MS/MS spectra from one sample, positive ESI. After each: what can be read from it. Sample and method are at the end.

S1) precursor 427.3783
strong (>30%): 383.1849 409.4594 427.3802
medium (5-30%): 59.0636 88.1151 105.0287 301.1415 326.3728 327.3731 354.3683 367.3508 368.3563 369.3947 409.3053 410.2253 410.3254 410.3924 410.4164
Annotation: Ion formula probably C26H51O4+. This scan alone may not settle the call. Observed at 4.9 min.

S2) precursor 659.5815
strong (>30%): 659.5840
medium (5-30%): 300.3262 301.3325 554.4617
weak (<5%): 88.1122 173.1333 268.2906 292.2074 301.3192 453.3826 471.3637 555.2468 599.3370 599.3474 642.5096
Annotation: Fragments with one fitting formula: 173.1333 C13H17+, 88.1122 C5H14N+. Observed at 5.0 min.

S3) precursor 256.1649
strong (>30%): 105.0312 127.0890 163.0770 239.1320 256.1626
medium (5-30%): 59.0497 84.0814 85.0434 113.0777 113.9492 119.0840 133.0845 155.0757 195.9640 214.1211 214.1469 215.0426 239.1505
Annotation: Ion formula probably C12H22N3O3+. Another ion of the same compound would help confirm this. Much of the strong signal is not assigned to this ion. Observed at 5.5 min.

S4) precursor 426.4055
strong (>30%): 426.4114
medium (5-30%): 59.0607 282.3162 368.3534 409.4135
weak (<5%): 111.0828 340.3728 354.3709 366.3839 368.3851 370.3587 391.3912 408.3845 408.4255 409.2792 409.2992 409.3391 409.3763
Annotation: Mass differences fit NH3 to 409.3763, C2H4O2 to 366.3839. Fragments with one fitting formula: 59.0607 C2H7N2+. Candidate ion formulas, none certain: C25H52N3O2+ (score 0.50, explains 51%). Observed at 5.6 min.

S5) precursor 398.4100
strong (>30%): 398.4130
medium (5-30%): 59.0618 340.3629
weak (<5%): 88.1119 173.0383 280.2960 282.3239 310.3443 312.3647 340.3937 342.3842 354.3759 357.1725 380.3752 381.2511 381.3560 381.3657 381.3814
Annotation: Mass differences fit NH3 to 381.3814. Fragments with one fitting formula: 88.1119 C5H14N+. Observed at 5.6 min.

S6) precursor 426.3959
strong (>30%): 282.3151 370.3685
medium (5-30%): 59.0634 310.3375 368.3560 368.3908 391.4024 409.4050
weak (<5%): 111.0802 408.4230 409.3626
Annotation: Candidate ion formulas, none certain: C26H52NO3+ (score 0.22, explains 37%). Observed at 5.7 min.

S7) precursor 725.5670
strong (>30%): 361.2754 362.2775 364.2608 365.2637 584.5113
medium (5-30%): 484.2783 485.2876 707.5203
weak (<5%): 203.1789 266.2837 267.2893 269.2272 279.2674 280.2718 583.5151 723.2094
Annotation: Candidate ion formulas, none certain: C41H77N2O8+ (score 0.11, explains 85%). Observed at 6.7 min.

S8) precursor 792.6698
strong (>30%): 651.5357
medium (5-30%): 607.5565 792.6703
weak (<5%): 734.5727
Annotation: Ion formula probably C48H90NO7+. Much of the strong signal is not assigned to this ion. Observed at 6.8 min.

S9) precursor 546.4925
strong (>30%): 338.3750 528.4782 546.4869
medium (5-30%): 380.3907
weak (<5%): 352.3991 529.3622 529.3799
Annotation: Mass differences fit H2O to 528.4782. Candidate ion formulas, none certain: C32H68NO3S+ (score 0.14, explains 70%). Observed at 7.2 min.

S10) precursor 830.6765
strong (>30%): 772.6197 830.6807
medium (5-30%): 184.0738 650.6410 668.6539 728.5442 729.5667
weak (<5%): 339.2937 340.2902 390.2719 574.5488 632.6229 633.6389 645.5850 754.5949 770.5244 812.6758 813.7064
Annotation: A weak lead: SM 42:2;O3, C47H93N2O7P, [M+H]+. What was isolated is the M+1 isotope of that ion. Estimated probability 0.53. Observed at 7.2 min.

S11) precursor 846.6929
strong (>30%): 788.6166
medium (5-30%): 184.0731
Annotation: A weak lead: PC 40:0, C48H96NO8P, [M+H]+. Estimated probability 0.68. Observed at 7.3 min.

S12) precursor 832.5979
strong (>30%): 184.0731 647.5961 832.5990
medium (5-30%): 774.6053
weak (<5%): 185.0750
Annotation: Ion formula probably C47H88KNO6P+. Another ion of the same compound would help confirm this. Observed at 7.4 min.

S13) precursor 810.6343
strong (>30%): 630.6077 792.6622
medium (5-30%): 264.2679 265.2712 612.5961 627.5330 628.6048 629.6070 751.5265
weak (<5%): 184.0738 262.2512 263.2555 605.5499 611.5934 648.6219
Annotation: Ion formula probably C45H90NNaO7P+. Another ion of the same compound would help confirm this. Observed at 7.5 min.

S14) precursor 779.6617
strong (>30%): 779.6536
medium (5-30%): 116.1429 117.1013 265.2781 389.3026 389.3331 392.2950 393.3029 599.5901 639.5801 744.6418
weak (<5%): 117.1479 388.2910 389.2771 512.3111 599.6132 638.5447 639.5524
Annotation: A weak lead: HexCer 41:2;O2, C47H89NO8, [M+H-H2O]+. What was isolated is the M+1 isotope of that ion. Estimated probability 0.60. Observed at 7.7 min.

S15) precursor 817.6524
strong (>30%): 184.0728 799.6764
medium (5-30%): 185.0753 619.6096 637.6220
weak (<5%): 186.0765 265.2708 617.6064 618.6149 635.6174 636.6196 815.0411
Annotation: Likely the lipid PC 38:1 (C46H90NO8P, [M+H]+). What was isolated is the M+1 isotope of that ion. Estimated probability 0.82. Observed at 8.0 min.

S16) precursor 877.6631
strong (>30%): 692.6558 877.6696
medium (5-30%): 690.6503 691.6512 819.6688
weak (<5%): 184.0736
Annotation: Ion formula probably C47H94N2O10P+. Another ion of the same compound would help confirm this. Estimated probability 0.71. Observed at 8.0 min.

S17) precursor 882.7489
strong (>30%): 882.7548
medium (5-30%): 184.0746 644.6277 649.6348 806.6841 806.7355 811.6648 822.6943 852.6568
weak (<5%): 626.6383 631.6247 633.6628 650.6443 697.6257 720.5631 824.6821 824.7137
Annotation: Ion formula probably C51H101N3O6P+. Another ion of the same compound would help confirm this. Estimated probability 0.51. Observed at 8.2 min.

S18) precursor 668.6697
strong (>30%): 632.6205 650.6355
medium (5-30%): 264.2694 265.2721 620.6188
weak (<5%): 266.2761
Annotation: Candidate ion formulas, none certain: C46H86NO+ (score 0.50, explains 58%). The first would be C46H82O as [M+NH4]+. Observed at 8.2 min.

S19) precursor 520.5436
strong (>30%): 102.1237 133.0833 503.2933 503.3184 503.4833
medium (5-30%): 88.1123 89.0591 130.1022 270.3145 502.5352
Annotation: Fragments with one fitting formula: 89.0591 C4H9O2+, 88.1123 C5H14N+. Often a marker: 89.0591 (polyethylene glycol unit); isomers are possible. Observed at 8.7 min.

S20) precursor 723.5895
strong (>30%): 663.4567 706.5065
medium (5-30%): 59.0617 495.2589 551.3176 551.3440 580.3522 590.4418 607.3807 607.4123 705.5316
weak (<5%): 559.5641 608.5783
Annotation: Ion formula C45H80NaO5+; adduct and structure open. Another ion of the same compound would help confirm this. Observed at 8.8 min.

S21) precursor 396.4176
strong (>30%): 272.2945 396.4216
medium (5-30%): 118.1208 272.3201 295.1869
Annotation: Ion formula probably C26H54NO+. Estimated probability 0.68. Observed at 9.1 min.

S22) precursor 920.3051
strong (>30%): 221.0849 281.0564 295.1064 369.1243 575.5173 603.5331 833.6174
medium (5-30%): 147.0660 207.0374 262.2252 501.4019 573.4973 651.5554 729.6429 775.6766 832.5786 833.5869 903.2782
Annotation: Mass differences fit NH3 to 903.2782. Ion formula probably C39H54NO24+. Observed at 9.7 min.

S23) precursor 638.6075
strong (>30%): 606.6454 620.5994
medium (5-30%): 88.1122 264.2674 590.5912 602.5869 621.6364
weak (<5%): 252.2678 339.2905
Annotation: Reads as inorganic or metal-containing ion. Estimated probability 0.80. Observed at 9.7 min.

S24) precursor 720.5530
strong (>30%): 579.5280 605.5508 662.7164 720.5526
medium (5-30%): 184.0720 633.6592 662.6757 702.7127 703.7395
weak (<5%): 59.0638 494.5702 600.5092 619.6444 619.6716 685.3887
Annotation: Ion formula probably C39H79NO8P+. Likely class: Glycerophospholipids. Estimated probability 0.76. Observed at 9.8 min.

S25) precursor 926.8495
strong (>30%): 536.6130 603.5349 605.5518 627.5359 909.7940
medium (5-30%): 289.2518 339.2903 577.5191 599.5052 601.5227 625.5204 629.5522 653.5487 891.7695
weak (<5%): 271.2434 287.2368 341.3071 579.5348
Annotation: Ion formula probably C60H112NO5+. Another ion of the same compound would help confirm this. Estimated probability 0.50. Observed at 10.6 min.

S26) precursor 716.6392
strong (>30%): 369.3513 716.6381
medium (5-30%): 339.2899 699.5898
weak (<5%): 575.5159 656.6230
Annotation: Ion formula probably C49H82NO2+. Likely class: Steroids and steroid derivatives. Estimated probability 0.88. Observed at 10.7 min.

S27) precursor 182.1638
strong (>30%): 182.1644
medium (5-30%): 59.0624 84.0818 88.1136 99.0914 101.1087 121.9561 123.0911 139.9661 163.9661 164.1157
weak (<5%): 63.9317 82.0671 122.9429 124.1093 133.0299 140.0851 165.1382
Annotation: Mass differences fit NH3 to 165.1382, C3H9N to 123.0911. Ion formula probably C10H20N3+. This spectrum alone may not be enough to confirm it. Observed at 12.4 min.

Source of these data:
Organism: Mus musculus
Strain: C57BL/6
Material: dorsal root ganglia
Time: 24 weeks of age
Treatment: high-fat diet plus streptozotocin, diet reversed to control
Study: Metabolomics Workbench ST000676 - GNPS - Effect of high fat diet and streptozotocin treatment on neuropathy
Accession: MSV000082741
